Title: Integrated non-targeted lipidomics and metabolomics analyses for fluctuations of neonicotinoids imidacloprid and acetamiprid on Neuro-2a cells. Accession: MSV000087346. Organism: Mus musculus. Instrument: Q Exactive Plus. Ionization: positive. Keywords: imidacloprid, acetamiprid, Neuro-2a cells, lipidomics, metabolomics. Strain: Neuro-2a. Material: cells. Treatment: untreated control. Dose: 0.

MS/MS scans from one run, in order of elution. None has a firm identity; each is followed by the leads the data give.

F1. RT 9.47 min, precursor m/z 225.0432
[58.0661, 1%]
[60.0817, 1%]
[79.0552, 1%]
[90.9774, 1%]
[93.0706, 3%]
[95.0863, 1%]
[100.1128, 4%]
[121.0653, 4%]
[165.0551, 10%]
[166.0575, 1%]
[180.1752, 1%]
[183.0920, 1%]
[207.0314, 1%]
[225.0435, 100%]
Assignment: By mass alone: 121.0653 C8H9O+, 93.0706 C7H9+, 79.0552 C6H7+. No confident formula. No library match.

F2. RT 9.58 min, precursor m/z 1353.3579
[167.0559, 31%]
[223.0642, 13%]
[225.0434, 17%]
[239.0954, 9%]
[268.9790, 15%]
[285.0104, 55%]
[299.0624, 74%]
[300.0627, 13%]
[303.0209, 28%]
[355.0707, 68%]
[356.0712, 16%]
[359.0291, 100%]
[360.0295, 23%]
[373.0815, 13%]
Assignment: Reads as siloxane background ion.

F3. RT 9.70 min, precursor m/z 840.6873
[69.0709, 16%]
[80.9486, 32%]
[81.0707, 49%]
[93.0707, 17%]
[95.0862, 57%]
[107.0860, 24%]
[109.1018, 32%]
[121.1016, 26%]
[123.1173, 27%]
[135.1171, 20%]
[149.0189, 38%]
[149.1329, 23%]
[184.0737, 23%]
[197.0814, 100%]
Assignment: By mass alone: 149.1329 C11H17+, 135.1171 C10H15+, 121.1016 C9H13+, 109.1018 C8H13+, 107.0860 C8H11+, 95.0862 C7H11+, 93.0707 C7H9+, 81.0707 C6H9+, 69.0709 C5H9+. No confident formula. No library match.

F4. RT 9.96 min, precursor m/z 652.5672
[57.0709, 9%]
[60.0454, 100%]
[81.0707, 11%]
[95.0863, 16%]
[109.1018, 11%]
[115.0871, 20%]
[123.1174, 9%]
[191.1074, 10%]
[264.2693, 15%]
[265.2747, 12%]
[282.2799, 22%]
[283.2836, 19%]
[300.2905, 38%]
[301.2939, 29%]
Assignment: Candidate ion formulas, none certain: C43H74NO3+ (74% of fragment height). If C43H74NO3+: main product ions: 300.2905 C18H38NO2+, 282.2799 C18H36NO+, 264.2693 C18H34N+, 191.1074 C12H15O2+, 109.1018 C8H13+, 95.0863 C7H11+, 81.0707 C6H9+, 60.0454 C2H6NO+, 57.0709 C4H9+. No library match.

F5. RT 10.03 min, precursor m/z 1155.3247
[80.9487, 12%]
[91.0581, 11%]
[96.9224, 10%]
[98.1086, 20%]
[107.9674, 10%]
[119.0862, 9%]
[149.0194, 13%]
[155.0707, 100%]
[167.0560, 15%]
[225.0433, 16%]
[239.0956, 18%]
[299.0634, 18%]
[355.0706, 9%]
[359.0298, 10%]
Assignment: By mass alone: 119.0862 C9H11+. No confident formula. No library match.

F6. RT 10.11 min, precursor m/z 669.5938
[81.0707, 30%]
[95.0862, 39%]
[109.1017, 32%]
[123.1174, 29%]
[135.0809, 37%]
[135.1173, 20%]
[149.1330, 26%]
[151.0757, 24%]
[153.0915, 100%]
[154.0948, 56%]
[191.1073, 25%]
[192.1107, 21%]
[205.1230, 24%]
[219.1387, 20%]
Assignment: By mass alone: 149.1330 C11H17+, 135.1173 C10H15+, 109.1017 C8H13+, 95.0862 C7H11+, 81.0707 C6H9+. No confident formula. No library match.

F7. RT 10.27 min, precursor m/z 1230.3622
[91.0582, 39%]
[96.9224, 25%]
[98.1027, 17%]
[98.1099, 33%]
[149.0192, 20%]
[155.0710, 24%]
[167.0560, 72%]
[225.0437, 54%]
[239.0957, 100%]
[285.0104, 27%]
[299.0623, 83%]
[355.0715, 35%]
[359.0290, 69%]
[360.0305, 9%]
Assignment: By mass alone: 155.0710 C8H11O3+. No confident formula. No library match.

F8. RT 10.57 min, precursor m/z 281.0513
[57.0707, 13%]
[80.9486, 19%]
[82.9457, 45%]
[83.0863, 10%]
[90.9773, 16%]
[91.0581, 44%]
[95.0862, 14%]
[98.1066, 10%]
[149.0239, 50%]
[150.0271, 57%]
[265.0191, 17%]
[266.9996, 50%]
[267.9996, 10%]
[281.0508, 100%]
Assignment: By mass alone: 57.0707 C4H9+. No confident formula. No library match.

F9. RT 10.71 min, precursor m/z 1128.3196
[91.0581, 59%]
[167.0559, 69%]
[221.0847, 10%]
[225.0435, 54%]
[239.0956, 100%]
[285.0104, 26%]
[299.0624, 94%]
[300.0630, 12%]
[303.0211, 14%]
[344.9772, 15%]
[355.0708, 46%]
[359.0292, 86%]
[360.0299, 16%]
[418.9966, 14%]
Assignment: Reads as siloxane background ion.

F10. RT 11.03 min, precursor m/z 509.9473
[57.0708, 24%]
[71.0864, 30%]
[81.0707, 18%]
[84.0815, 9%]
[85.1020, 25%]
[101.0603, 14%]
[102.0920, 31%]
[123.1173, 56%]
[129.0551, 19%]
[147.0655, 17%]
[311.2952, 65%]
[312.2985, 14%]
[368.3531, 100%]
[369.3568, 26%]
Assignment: By mass alone: 129.0551 C6H9O3+, 102.0920 C5H12NO+, 101.0603 C5H9O2+, 85.1020 C6H13+, 84.0815 C5H10N+, 81.0707 C6H9+, 71.0864 C5H11+, 57.0708 C4H9+. No confident formula. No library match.

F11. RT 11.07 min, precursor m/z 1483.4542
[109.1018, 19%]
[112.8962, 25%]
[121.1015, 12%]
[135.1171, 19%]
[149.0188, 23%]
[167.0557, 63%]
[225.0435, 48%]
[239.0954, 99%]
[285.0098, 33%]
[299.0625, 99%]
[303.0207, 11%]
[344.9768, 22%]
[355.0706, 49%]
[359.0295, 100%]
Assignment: By mass alone: 135.1171 C10H15+, 121.1015 C9H13+, 109.1018 C8H13+. No confident formula. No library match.

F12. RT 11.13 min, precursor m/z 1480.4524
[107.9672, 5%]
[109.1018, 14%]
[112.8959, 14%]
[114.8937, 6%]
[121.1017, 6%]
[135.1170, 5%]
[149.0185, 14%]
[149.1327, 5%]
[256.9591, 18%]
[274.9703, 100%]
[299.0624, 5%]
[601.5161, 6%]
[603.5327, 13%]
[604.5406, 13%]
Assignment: By mass alone: 149.1327 C11H17+, 121.1017 C9H13+, 109.1018 C8H13+. No confident formula. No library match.

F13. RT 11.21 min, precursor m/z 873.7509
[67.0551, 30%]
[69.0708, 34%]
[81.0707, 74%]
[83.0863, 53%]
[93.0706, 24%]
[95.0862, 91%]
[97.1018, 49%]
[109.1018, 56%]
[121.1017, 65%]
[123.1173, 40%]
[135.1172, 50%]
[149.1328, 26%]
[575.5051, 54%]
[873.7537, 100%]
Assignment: Best ion formula, uncertain: C55H101O7+.
Fragment ions: m/z 873.7537 precursor; m/z 575.5051 C37H67O4+; m/z 149.1328 C11H17+; m/z 135.1172 C10H15+; m/z 121.1017 C9H13+; m/z 109.1018 C8H13+; m/z 97.1018 C7H13+; m/z 95.0862 C7H11+; m/z 93.0706 C7H9+; m/z 83.0863 C6H11+; m/z 81.0707 C6H9+; m/z 69.0708 C5H9+; m/z 67.0551 C5H7+

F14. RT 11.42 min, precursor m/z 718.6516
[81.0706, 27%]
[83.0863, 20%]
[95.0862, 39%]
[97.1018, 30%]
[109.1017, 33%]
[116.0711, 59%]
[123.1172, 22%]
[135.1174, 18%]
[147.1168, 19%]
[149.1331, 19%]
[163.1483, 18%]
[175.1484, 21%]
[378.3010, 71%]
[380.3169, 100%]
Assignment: By mass alone: 163.1483 C12H19+, 149.1331 C11H17+, 135.1174 C10H15+, 116.0711 C5H10NO2+, 109.1017 C8H13+, 97.1018 C7H13+, 95.0862 C7H11+, 83.0863 C6H11+, 81.0706 C6H9+. No confident formula. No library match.

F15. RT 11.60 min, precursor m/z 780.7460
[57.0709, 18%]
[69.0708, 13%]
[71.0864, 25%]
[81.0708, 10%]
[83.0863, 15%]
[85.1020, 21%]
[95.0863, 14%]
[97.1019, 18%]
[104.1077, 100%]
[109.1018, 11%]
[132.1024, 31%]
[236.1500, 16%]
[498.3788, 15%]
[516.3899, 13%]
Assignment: Best ion formula, uncertain: C49H98NO5+. Class: Glycerolipids.
Fragment ions: m/z 236.1500 C10H22NO5+; m/z 109.1018 C8H13+; m/z 97.1019 C7H13+; m/z 95.0863 C7H11+; m/z 85.1020 C6H13+; m/z 83.0863 C6H11+; m/z 81.0708 C6H9+; m/z 71.0864 C5H11+; m/z 69.0708 C5H9+; m/z 57.0709 C4H9+

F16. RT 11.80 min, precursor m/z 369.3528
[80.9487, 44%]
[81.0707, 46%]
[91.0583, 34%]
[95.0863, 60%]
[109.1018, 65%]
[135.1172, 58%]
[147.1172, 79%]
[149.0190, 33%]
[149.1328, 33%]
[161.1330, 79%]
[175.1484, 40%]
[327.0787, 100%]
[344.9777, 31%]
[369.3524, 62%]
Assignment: The ion is C27H45+.
Fragment ions: m/z 369.3524 precursor; m/z 175.1484 C13H19+; m/z 161.1330 C12H17+; m/z 149.1328 C11H17+; m/z 147.1172 C11H15+; m/z 135.1172 C10H15+; m/z 109.1018 C8H13+; m/z 95.0863 C7H11+; m/z 81.0707 C6H9+
Possible structures (probability): Cholesterol, CC(C)CCCC(C)C1CCC2C3CC=C4CC(O)CCC4(C)C3CCC12C as [M+H-H2O]+ 30%; 5-beta-cholestan-3-beta,6-beta-diol, CC(C)CCCC(C)C1CCC2C3CC(O)C4CC(O)CCC4(C)C3CCC12C as [M+H-2H2O]+ 9%; CC(C)CCCC(C)C1CCC2C3CCC4CC(O)CC(O)C4(C)C3CCC12C as [M+H-2H2O]+ 4%; 5beta-cholestane-3alpha,7alpha-diol, CC(C)CCCC(C)C1CCC2C3C(O)CC4CC(O)CCC4(C)C3CCC12C as [M+H-2H2O]+ 3%; not listed 54%

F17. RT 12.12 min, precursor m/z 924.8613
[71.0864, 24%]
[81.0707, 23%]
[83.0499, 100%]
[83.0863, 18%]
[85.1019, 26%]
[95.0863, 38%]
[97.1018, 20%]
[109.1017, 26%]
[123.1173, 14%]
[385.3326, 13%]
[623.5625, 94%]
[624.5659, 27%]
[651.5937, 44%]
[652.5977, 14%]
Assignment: By mass alone: 109.1017 C8H13+, 97.1018 C7H13+, 95.0863 C7H11+, 85.1019 C6H13+, 83.0863 C6H11+, 83.0499 C5H7O+, 81.0707 C6H9+, 71.0864 C5H11+. No confident formula. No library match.

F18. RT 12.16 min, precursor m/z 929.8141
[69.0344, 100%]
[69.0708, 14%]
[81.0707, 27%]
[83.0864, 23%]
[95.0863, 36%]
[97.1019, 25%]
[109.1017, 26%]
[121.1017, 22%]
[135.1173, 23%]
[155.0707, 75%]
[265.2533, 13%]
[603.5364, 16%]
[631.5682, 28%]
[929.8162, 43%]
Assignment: By mass alone: 135.1173 C10H15+, 121.1017 C9H13+, 109.1017 C8H13+, 97.1019 C7H13+, 95.0863 C7H11+, 83.0864 C6H11+, 81.0707 C6H9+, 69.0708 C5H9+, 69.0344 C4H5O+. No confident formula. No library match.

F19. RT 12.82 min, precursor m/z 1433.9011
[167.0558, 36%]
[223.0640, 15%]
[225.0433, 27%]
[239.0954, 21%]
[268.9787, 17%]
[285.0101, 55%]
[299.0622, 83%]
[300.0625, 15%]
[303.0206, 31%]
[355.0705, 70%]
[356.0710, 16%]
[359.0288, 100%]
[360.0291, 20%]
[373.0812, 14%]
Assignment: Reads as siloxane background ion.

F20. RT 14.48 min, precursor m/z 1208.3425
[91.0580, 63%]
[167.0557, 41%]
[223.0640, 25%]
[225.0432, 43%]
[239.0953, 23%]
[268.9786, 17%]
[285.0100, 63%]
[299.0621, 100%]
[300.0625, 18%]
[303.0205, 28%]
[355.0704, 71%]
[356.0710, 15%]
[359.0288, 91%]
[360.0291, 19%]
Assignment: Reads as siloxane background ion.

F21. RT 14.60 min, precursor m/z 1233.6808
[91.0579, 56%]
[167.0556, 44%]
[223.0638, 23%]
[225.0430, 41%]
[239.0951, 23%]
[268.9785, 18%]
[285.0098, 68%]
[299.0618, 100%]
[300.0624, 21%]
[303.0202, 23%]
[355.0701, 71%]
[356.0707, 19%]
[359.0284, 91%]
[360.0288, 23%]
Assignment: Reads as siloxane background ion.

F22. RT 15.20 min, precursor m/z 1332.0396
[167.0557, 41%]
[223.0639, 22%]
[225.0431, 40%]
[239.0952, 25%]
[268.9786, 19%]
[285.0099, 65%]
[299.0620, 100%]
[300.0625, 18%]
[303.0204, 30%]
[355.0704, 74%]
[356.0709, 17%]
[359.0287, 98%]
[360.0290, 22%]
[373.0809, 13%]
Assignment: Reads as siloxane background ion.

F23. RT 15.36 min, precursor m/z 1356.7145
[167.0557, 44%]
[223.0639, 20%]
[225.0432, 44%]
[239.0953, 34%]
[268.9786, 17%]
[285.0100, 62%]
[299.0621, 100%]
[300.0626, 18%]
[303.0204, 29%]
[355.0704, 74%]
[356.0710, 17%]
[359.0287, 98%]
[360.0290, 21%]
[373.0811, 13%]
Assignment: Reads as siloxane background ion.

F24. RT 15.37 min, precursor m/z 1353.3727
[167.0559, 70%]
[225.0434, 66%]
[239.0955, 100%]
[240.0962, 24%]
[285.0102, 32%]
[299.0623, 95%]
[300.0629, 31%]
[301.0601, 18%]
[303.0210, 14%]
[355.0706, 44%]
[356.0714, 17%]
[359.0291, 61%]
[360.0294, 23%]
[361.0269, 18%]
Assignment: Reads as siloxane background ion.

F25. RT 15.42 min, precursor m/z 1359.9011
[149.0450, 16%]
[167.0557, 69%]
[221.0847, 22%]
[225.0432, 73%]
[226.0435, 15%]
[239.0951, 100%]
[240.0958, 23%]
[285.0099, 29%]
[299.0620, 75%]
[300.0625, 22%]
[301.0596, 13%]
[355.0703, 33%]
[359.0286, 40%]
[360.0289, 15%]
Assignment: Reads as siloxane background ion.

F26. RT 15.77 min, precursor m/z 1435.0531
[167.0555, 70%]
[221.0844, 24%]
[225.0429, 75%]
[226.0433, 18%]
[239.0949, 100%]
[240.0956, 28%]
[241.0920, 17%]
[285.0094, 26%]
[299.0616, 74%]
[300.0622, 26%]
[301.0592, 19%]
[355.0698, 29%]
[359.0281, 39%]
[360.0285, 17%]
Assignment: No confident formula. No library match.

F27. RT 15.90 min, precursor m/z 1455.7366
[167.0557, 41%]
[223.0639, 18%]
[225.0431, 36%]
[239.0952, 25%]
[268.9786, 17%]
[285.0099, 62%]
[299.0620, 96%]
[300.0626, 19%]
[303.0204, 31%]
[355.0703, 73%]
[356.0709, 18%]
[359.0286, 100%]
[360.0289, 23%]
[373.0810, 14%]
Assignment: Reads as siloxane background ion.

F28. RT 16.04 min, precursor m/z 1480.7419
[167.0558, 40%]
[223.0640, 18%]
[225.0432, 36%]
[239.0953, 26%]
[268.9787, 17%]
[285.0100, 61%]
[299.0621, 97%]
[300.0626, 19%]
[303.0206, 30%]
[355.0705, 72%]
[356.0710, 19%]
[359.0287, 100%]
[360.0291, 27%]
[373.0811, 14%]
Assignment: Reads as siloxane background ion.

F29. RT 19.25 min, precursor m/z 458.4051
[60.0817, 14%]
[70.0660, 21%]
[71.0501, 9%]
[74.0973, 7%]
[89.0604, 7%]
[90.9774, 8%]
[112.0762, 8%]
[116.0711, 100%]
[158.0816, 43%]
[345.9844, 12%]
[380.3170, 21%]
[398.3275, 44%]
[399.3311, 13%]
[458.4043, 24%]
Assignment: By mass alone: 116.0711 C5H10NO2+, 112.0762 C6H10NO+, 89.0604 C4H9O2+, 74.0973 C4H12N+, 71.0501 C4H7O+, 70.0660 C4H8N+, 60.0817 C3H10N+. Possible markers: 70.0660 (proline immonium). No confident formula. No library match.

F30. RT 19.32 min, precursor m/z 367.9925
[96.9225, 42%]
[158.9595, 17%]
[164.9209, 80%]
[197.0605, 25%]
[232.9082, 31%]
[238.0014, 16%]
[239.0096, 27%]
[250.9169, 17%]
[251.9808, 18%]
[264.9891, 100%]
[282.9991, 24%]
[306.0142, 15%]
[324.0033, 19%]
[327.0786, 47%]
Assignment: Losses from the precursor: CO2 to 324.0033. No confident formula. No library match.

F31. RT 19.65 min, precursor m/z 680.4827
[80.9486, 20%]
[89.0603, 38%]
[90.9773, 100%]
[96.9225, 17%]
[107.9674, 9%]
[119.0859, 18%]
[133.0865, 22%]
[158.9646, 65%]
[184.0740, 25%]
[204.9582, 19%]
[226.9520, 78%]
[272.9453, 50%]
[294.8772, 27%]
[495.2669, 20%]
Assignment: Best ion formula, uncertain: C42H67NO4P+. This ion alone may not settle the call. Much of the strong signal is not assigned to this ion.
